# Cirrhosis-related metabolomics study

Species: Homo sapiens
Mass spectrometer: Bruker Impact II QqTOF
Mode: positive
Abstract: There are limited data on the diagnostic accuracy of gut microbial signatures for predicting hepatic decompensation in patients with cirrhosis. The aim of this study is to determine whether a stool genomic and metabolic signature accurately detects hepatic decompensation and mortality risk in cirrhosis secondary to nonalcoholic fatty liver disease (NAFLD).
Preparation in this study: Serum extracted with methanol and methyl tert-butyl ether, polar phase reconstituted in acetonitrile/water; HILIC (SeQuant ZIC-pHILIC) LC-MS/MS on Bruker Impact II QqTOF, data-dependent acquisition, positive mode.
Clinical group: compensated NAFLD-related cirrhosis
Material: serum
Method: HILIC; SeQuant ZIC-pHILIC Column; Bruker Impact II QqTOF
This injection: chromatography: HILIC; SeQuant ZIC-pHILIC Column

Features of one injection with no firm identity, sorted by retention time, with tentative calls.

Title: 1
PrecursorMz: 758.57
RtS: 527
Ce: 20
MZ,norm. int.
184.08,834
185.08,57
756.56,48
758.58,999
Composition C42H81NO8P+; not identified further. This scan alone may not settle the call.

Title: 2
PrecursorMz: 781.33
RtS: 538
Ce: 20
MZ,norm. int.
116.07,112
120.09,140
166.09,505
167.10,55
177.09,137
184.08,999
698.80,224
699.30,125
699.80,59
Reads as multiply charged ion. This ion alone may not settle the call. (p = 0.90)

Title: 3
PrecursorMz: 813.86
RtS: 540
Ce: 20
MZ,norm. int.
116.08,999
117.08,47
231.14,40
Reads as multiply charged ion. This ion alone may not settle the call. (p = 0.90)

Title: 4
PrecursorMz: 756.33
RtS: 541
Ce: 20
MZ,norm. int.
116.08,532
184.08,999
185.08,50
Reads as multiply charged ion. This ion alone may not settle the call. (p = 0.90)

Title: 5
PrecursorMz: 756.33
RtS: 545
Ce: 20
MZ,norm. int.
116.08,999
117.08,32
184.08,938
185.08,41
Reads as multiply charged ion. This ion alone may not settle the call. (p = 0.90)

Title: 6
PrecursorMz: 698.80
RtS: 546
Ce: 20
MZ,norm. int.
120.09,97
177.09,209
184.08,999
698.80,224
Reads as multiply charged ion. This ion alone may not settle the call. (p = 0.90)

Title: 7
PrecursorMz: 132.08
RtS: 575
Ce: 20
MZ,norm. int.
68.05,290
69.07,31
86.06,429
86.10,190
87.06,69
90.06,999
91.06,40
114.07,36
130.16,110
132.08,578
Best ion formula, uncertain: C9H10N+. The call may need more than this one scan.

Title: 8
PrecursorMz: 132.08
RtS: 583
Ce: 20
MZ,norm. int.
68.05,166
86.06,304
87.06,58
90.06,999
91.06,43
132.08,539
Best ion formula, uncertain: C9H10N+. The call may need more than this one scan.

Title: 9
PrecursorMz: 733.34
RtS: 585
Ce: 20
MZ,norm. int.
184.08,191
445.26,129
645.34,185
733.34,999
Reads as multiply charged ion. This ion alone may not settle the call. (p = 0.90)

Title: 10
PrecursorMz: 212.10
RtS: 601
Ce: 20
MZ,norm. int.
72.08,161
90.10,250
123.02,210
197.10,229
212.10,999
Composition C9H14N3O3+; not identified further. This ion alone may not settle the call.

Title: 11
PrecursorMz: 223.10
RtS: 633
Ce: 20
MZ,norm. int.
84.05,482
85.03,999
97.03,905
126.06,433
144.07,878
Best ion formula, uncertain: C9H17O6+. The selected precursor is its M+2 isotope peak.

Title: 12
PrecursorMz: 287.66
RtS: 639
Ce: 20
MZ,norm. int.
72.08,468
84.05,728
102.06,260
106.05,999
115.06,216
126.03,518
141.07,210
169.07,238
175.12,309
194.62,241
Reads as multiply charged ion. This ion alone may not settle the call. (p = 0.90) The spectrum may be mixed.

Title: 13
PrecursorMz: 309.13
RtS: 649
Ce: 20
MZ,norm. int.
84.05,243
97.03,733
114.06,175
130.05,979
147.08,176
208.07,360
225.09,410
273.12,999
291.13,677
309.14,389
Best ion formula, uncertain: C16H21O6+. The call may need more than this one scan.

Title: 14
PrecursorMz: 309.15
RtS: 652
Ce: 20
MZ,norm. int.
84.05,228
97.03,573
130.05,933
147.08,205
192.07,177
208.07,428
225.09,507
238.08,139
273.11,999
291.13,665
Best ion formula, uncertain: C12H25N2O5S+. The call may need more than this one scan.

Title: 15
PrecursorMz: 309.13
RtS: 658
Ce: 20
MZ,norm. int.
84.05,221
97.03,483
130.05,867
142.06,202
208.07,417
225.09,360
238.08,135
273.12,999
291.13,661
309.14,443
Best ion formula, uncertain: C16H21O6+. The call may need more than this one scan.
